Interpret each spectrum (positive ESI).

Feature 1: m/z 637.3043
337.021/1000, 581.243/937 C29H43O8P2+ loss of C4H8, 393.087/794 C15H23O8P2+, 525.182/592 C25H35O8P2+, 582.252/366, 147.119/299, 526.183/194, 637.312/158 precursor, 239.047/148, 469.118/132 C21H27O8P2+, 394.085/116, 338.027/77, 295.109/60, 227.047/54 C10H12O4P+
ID: Ion formula probably C33H51O8P2+. Estimated probability 0.58. RT 453 s.

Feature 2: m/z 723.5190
551.501/1000, 552.506/493, 239.235/151, 313.267/117, 109.105/93, 553.503/93, 221.224/81, 95.090/76, 123.121/67, 97.101/60 C7H13+, 285.234/50, 299.252/49, 240.241/48, 314.278/47
ID: Ion formula probably C38H76O10P+. RT 466 s.

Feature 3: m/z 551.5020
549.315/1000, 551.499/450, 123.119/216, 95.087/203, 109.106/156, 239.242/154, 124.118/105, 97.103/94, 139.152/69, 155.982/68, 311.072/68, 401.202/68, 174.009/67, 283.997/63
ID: Ion formula probably C35H67O4+. Some main peaks are unassigned, so the spectrum may be mixed. RT 479 s.

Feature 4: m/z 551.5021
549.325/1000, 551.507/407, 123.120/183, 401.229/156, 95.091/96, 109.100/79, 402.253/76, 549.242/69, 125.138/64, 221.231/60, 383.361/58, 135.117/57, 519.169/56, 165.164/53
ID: Low-mass fragments fit 165.164 C12H21+, 135.117 C10H15+. RT 481 s.

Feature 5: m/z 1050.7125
685.449/1000, 227.177/966 C12H23N2O2+, 441.267/956, 366.263/603, 328.183/601, 384.273/568, 479.346/565, 497.358/396, 229.116/381 C5H17N4O6+, 342.200/378, 1050.716/377 precursor, 686.455/369, 245.187/359 C12H25N2O3+, 199.181/324 C11H23N2O+
ID: [M+H]+ of C54H95N7O13; probably Surfactin D, CC(C)CCCCCCCCCCC1CC(=O)NC(CCC(=O)O)C(=O)NC(CC(C)C)C(=O)NC(CC(C)C)C(=O)NC(C(C)C)C(=O)NC(CC(=O)O)C(=O)NC(CC(C)C)C(=O)NC(CC(C)C)C(=O)O1 or a near isomer. Likely class: Peptidomimetics. Estimated probability 0.90. RT 482 s.
Chance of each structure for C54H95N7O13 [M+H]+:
Surfactin D, CC(C)CCCCCCCCCCC1CC(=O)NC(CCC(=O)O)C(=O)NC(CC(C)C)C(=O)NC(CC(C)C)C(=O)NC(C(C)C)C(=O)NC(CC(=O)O)C(=O)NC(CC(C)C)C(=O)NC(CC(C)C)C(=O)O1, p=5%
CCCCCCCCCCCCCC1CC(=O)NC(CCC(=O)O)C(=O)NC(CC(C)C)C(=O)NC(CC(C)C)C(=O)NC(C(C)C)C(=O)NC(CC(=O)O)C(=O)NC(CC(C)C)C(=O)NC(CC(C)C)C(=O)O1 (in silico), p=4%
CCCC1NC(=O)C(CCC(=O)O)NC(=O)CC(CCCCCCCCCCCC(C)C)OC(=O)C(C(C)C)NC(=O)C(CC(C)C)NC(=O)C(CC(=O)O)NC(=O)C(CC(C)C)NC(=O)C(CC(C)C)NC1=O, p=4%
none of these, p=87%

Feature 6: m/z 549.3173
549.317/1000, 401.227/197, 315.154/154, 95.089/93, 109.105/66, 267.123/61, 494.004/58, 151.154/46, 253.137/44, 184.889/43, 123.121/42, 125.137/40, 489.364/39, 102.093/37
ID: Ion formula probably C32H46NaO6+. This ion alone may not settle the call. RT 491 s.

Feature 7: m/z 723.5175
551.503/1000 C35H67O4+, 552.509/345, 537.478/143, 355.283/118 C21H39O4+, 313.274/102 C19H37O3+, 239.237/92 C16H31O+, 553.507/68, 109.105/50, 211.209/50, 95.088/49, 299.249/44, 185.991/42, 327.289/41 C20H39O3+, 538.488/36
ID: Ion formula probably C38H76O10P+. RT 501 s.

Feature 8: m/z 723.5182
551.502/1000 C35H67O4+, 552.508/268, 355.280/236, 239.238/143 C16H31O+, 313.270/142, 95.088/114, 537.483/106, 211.207/80 C14H27O+, 553.507/67, 111.120/57, 137.135/56, 299.263/52, 109.104/49, 327.293/46 C20H39O3+
ID: Ion formula probably C38H76O10P+. RT 503 s.

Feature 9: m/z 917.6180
259.169/1000 C17H23O2+, 415.175/479 C23H27O7+, 527.299/399 C31H43O7+, 471.236/374, 260.173/173, 195.003/153, 472.242/136, 416.177/133, 563.222/130, 528.303/104, 675.358/91 C40H51O9+, 581.239/88 C32H37O10+, 619.284/82, 219.175/77 C15H23O+ from *Cc1cc(C(C)(C)C)c(O)c(C(C)(C)C)c1
ID: [M+H]+ of C56H84O10, probably CC(C)(C)c1cc(CCC(=O)OCC(CO)(COC(=O)CCc2cc(C(C)(C)C)c(O)c(C(C)(C)C)c2)COC(=O)CCc2cc(C(C)(C)C)c(O)c(C(C)(C)C)c2)cc(C(C)(C)C)c1O. Estimated probability 0.72. RT 524 s.
Chance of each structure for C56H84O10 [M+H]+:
CC(C)(C)c1cc(CCC(=O)OCC(CO)(COC(=O)CCc2cc(C(C)(C)C)c(O)c(C(C)(C)C)c2)COC(=O)CCc2cc(C(C)(C)C)c(O)c(C(C)(C)C)c2)cc(C(C)(C)C)c1O, p=72%
none of these, p=28%

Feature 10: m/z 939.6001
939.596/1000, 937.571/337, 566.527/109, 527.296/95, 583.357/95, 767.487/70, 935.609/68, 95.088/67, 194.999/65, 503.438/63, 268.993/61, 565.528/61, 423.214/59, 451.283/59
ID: Ion formula probably C56H84NaO10+. This ion alone may not settle the call. RT 524 s.

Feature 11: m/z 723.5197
551.501/1000, 552.505/290, 537.480/197, 198.975/152, 239.239/148 C16H31O+, 509.458/133 C32H61O4+, 109.103/111 C8H13+, 313.273/98 C19H37O3+, 123.120/87, 137.134/77 C10H17+, 151.150/66 C11H19+, 95.090/62, 216.982/61, 553.512/58
ID: Ion formula probably C38H76O10P+. RT 538 s.

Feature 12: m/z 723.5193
551.501/1000, 552.508/346, 198.977/238, 537.484/206, 313.272/128 C19H37O3+, 109.104/118, 553.509/112, 239.236/107 C16H31O+, 509.454/100 C32H61O4+, 123.118/77 C9H15+, 299.253/74, 240.237/61, 285.234/61, 553.469/55
ID: Ion formula probably C38H76O10P+. RT 542 s.

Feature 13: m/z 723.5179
551.501/1000, 552.503/455, 198.974/255, 109.107/183, 537.481/183, 553.501/166, 239.240/131 C16H31O+, 95.089/129, 509.449/129, 313.272/118 C19H37O3+, 299.257/99 C18H35O3+, 327.288/98 C20H39O3+, 535.470/70 C34H63O4+, 137.132/66 C10H17+
ID: Ion formula probably C38H76O10P+. RT 543 s.

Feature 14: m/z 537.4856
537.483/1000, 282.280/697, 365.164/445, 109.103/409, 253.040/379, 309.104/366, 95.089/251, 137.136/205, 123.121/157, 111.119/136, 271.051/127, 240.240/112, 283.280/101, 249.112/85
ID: Low-mass fragments fit 109.103 C8H13+. RT 545 s.

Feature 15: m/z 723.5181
551.503/1000 C35H67O4+, 552.504/339, 537.480/271, 198.975/120, 313.270/112, 239.242/82, 509.453/77, 511.260/74, 553.504/74, 551.329/69, 285.241/68 C17H33O3+, 538.498/68, 109.105/67, 240.242/63
ID: Ion formula probably C38H76O10P+. RT 553 s.

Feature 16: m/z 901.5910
195.002/1000 C3H9NaO6P+, 901.592/633, 731.482/154, 732.486/135, 645.339/104, 537.488/92, 559.477/67 C36H63O4+, 539.494/65, 646.346/65, 133.105/57, 196.005/50, 565.518/49, 198.965/44 C3H4O8P+, 123.121/43
ID: Ion formula probably C50H87NaO10P+. RT 555 s.

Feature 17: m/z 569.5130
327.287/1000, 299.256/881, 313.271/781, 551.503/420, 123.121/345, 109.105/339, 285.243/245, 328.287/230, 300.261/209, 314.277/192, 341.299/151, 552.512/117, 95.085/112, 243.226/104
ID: The ion is C35H69O5+. RT 559 s.

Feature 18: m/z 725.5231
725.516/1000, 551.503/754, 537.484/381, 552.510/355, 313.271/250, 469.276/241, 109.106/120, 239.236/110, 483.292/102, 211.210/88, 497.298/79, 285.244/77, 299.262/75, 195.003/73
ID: No annotation. RT 566 s.

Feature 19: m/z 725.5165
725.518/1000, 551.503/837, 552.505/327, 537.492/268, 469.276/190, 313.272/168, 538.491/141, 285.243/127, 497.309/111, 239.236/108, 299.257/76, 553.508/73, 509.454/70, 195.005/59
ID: Unassigned. RT 570 s.

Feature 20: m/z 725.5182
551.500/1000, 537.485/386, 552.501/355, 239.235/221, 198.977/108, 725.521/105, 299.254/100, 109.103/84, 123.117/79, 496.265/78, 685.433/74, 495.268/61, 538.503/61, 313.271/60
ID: Low-mass fragments fit 123.117 C9H15+, 109.103 C8H13+. RT 572 s.

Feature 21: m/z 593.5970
310.309/1000 C20H40NO+, 309.327/206 C20H41N2+, 311.311/191, 327.333/186, 328.340/33, 310.257/32, 135.119/23, 282.270/23, 355.373/23, 195.101/23
ID: Tentatively CCCCCCCCCCCCCCCCCC(=O)NCCNC(=O)CCCCCCCCCCCCCCCCC or a related isomer (C38H76N2O2, [M+H]+). A better scan would help confirm this. Estimated probability 0.61. RT 573 s.
Chance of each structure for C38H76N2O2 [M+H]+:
CCCCCCCCCCCCCCCCCC(=O)NCCNC(=O)CCCCCCCCCCCCCCCCC, p=61%
N-(2-aminoethyl)-N-octadecanoyloctadecanamide, CCCCCCCCCCCCCCCCCC(=O)N(CCN)C(=O)CCCCCCCCCCCCCCCCC, p=4%
none of these, p=35%

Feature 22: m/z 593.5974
310.310/1000 C20H40NO+, 311.311/307, 327.335/177 C20H43N2O+, 309.324/162, 223.096/82, 282.278/46 C18H36NO+, 338.341/32, 149.094/29, 224.100/27, 311.251/24, 312.315/23, 195.096/20
ID: Tentatively CCCCCCCCCCCCCCCCCC(=O)NCCNC(=O)CCCCCCCCCCCCCCCCC or a related isomer (C38H76N2O2, [M+H]+). A better scan would help confirm this. Estimated probability 0.61. RT 574 s.
Chance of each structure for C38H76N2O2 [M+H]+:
CCCCCCCCCCCCCCCCCC(=O)NCCNC(=O)CCCCCCCCCCCCCCCCC, p=61%
N-(2-aminoethyl)-N-octadecanoyloctadecanamide, CCCCCCCCCCCCCCCCCC(=O)N(CCN)C(=O)CCCCCCCCCCCCCCCCC, p=4%
none of these, p=35%

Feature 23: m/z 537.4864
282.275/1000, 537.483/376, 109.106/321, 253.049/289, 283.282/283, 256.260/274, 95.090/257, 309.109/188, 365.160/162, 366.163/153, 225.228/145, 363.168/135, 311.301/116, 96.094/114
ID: Unknown. RT 578 s.

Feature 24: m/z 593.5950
310.310/1000 C20H40NO+, 311.310/275, 309.323/198, 327.332/173, 328.339/69, 282.279/33, 312.311/33, 165.128/31, 249.182/30, 310.243/25, 338.336/24, 109.072/22, 155.075/22, 133.104/22
ID: Tentatively CCCCCCCCCCCCCCCCCC(=O)NCCNC(=O)CCCCCCCCCCCCCCCCC or a related isomer (C38H76N2O2, [M+H]+). A better scan would help confirm this. Estimated probability 0.58. RT 579 s.
Chance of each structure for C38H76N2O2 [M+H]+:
CCCCCCCCCCCCCCCCCC(=O)NCCNC(=O)CCCCCCCCCCCCCCCCC, p=58%
N-(2-aminoethyl)-N-octadecanoyloctadecanamide, CCCCCCCCCCCCCCCCCC(=O)N(CCN)C(=O)CCCCCCCCCCCCCCCCC, p=4%
none of these, p=38%

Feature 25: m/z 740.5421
198.974/1000, 565.519/962 C36H69O4+, 523.474/919 C33H63O4+, 566.523/657, 740.539/562 precursor, 483.292/409, 524.475/383, 551.502/378 C35H67O4+, 195.003/350, 497.298/254, 313.271/231, 567.524/231, 299.259/202 C18H35O3+, 285.244/174 C17H33O3+
ID: Ion formula probably C38H79NO10P+. A better scan would help confirm this. Estimated probability 0.89. RT 583 s.

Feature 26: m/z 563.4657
229.157/1000 C16H21O+, 149.098/794 C10H13O+, 275.162/675, 201.163/642 C15H21+, 247.169/610 C16H23O2+, 517.461/595 C34H61O3+ loss of CH2O2, 191.107/475 C12H15O2+, 257.154/221 C17H21O2+, 230.161/177, 518.462/176, 215.142/139 C15H19O+, 187.148/135 C14H19+, 219.103/133 C13H15O3+, 161.133/127 C12H17+
ID: Likely formula C35H62O5 ([M+H]+, ion C35H63O5+). Estimated probability 0.87. RT 585 s.

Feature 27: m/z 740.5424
198.974/1000, 523.468/568, 566.523/540, 565.518/517 C36H69O4+, 551.502/297 C35H67O4+, 195.005/228 C5H8O6P+, 552.512/200, 524.471/195, 239.236/181 C16H31O+, 216.987/174, 313.276/163 C19H37O3+, 497.217/98, 95.090/83, 567.529/82
ID: Ion formula probably C38H79NO10P+. Likely class: Glycerophospholipids. A better scan would help confirm this. Estimated probability 0.80. RT 590 s.

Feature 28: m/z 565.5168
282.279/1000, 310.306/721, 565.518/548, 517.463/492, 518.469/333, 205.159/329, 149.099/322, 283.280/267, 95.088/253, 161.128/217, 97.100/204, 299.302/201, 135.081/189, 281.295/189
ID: Ion formula probably C36H69O4+. This ion alone may not settle the call. Some main peaks are unassigned, so the spectrum may be mixed. RT 590 s.

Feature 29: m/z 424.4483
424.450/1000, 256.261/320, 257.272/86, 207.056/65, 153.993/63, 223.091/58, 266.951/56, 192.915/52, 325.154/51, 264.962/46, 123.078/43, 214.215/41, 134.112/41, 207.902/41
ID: Ion formula probably C28H58NO+. RT 595 s.

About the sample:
Species: Bacillus subtilis
MS platform: maXis
Genotype: morphotype S
Strain: EA-CB0015
Project: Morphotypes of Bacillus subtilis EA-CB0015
